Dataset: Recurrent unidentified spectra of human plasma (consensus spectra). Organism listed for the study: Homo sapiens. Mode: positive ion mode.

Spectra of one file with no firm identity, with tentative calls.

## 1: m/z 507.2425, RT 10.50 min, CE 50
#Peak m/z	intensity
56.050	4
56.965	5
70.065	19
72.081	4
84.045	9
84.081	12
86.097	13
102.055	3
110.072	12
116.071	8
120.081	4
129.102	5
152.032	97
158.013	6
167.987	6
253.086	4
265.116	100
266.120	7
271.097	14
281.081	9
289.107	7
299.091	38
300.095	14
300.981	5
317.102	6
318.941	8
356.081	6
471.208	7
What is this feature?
Best ion formula, uncertain: C24H35N4O8+. This spectrum alone may not be enough to confirm it.

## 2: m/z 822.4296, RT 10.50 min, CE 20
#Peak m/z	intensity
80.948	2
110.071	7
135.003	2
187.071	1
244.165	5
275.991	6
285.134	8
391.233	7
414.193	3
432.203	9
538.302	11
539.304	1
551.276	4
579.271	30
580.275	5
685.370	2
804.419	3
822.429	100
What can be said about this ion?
Best ion formula, uncertain: C44H56N9O7+.
Chance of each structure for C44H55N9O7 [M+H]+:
NCCCCC(NC(=O)C1CCCN1C(=O)C(Cc1ccccc1)NC(=O)C(Cc1ccccc1)NC(=O)C(Cc1ccccc1)NC(=O)C(N)Cc1cnc[nH]1)C(=O)O 0.38
none of these 0.62

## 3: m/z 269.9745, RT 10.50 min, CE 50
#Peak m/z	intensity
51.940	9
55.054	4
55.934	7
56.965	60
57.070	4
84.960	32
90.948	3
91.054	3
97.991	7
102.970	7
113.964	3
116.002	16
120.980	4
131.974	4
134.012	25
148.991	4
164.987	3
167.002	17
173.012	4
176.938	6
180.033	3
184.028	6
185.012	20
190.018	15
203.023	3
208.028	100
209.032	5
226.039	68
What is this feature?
Probably not a sample metabolite as such: calcium adduct ion, CaC8H8NO5S+.

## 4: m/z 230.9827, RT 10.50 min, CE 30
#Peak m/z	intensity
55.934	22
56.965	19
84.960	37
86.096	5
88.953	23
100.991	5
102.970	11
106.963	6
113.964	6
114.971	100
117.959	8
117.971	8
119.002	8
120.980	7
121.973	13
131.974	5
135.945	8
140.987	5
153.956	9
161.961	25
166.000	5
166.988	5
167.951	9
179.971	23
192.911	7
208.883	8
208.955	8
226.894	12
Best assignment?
Reads as inorganic or metal-containing ion.

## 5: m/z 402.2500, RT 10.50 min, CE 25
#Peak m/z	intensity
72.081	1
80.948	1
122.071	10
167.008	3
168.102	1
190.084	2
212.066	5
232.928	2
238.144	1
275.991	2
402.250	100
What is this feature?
Fragment formulas: 168.102 C9H14NO2+, 122.071 C6H8N3+. Tentatively 6-hydroxy buspirone, O=C1CC2(CCCC2)C(O)C(=O)N1CCCCN1CCN(c2ncccn2)CC1 (C21H31N5O3, [M+H]+).
Chance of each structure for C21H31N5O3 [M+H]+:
6-hydroxy buspirone, O=C1CC2(CCCC2)C(O)C(=O)N1CCCCN1CCN(c2ncccn2)CC1 0.60
none of these 0.40

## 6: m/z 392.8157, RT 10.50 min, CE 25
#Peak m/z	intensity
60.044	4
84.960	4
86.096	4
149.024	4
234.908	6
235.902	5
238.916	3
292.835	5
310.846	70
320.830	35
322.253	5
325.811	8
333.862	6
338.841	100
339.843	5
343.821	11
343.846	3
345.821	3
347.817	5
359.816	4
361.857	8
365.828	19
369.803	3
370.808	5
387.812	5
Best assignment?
Reads as inorganic or metal-containing ion.

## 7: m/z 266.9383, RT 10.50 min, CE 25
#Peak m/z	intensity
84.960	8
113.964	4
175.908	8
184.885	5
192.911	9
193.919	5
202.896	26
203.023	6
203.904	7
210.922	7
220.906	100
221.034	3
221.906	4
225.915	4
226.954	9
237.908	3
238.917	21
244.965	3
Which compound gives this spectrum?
Reads as inorganic or metal-containing ion.

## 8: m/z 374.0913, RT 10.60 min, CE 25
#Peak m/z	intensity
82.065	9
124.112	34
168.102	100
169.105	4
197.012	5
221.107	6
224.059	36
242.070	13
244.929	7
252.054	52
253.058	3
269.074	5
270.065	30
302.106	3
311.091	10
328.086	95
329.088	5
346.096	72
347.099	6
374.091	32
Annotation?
Best ion formula, uncertain: C15H20NO8S+.

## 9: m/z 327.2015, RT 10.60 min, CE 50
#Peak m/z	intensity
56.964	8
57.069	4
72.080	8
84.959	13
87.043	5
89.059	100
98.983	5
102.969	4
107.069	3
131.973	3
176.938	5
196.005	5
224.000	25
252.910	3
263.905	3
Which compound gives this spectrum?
Best ion formula, uncertain: C14H31O8+.

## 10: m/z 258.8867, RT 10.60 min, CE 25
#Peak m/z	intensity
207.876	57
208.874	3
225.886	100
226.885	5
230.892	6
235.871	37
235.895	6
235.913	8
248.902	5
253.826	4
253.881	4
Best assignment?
Probably not a sample metabolite as such: iron adduct ion, Fe2C4H5NO5+.

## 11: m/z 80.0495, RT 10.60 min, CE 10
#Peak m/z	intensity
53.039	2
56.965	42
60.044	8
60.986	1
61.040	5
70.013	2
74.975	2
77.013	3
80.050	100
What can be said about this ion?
Composition C5H6N+; not identified further.

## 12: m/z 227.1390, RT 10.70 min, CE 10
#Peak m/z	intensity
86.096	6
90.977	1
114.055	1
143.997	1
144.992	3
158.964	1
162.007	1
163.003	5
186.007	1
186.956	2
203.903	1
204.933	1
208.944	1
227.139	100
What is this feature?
Best ion formula, uncertain: C11H19N2O3+. A better scan would help confirm this.

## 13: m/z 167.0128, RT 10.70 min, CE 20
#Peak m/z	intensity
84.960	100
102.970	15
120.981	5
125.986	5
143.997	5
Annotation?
Reads as inorganic or metal-containing ion.

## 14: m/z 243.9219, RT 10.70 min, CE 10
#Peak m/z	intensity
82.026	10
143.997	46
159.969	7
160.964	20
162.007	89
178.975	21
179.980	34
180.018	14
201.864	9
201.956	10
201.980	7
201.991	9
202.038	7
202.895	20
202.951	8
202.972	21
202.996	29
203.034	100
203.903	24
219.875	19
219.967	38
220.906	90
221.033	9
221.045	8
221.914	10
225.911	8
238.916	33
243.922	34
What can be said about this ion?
Reads as inorganic or metal-containing ion.

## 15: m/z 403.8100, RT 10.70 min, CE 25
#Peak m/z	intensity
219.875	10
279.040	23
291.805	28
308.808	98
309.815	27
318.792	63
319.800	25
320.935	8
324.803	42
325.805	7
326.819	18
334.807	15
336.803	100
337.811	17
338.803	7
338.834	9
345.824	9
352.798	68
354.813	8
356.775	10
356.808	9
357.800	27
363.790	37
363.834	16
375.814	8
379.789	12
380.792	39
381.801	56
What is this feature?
Reads as inorganic or metal-containing ion.
